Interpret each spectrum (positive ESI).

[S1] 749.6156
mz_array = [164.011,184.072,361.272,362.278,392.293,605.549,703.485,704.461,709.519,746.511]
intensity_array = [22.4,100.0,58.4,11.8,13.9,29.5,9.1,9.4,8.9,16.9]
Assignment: Likely the lipid PC O-33:1 (C41H82NO7P, [M+NH4]+). It comes off at 753 s.
Peaks:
- 392.293 C27H38NO+
- 164.011 C4H7NO4P+

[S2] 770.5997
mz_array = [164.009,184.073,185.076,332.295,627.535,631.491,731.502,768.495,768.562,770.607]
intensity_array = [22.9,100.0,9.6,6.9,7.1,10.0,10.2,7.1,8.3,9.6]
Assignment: Tentatively the lipid PC O-36:3 (C44H84NO7P, [M+H]+). It comes off at 764 s.
Peaks:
- 770.607 precursor
- 627.535 C41H71O4+ loss of C3H14NO3P
- 332.295 C22H38NO+
- 164.009 C4H7NO4P+

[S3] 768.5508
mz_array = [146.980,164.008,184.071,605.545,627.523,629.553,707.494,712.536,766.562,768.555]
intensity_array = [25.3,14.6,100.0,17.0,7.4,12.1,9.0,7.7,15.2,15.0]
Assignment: C43H79NO8P+; most likely C43H78NO8P as [M+H]+. No structure assigned. It comes off at 776 s.
Peaks:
- 768.555 precursor
- 707.494 C41H72O7P+ loss of C2H7NO
- 605.545 C39H73O4+ loss of C4H6NO4P

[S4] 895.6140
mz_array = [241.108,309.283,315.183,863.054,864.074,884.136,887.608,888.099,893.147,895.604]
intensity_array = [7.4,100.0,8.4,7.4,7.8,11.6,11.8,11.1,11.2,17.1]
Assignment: Ion formula probably C48H88NaO13+. Another ion of the same compound would help confirm this. Much of the strong signal is not assigned to this ion. It comes off at 781 s.

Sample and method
Organism or sample type: Homo sapiens
Acquired on: maXis
Material: sputum
Method: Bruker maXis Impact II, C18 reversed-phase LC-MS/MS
Extract: ethyl acetate and methanol
Clinical group: cystic fibrosis
Data set: Longitudinal CF Sputum Samples
Repository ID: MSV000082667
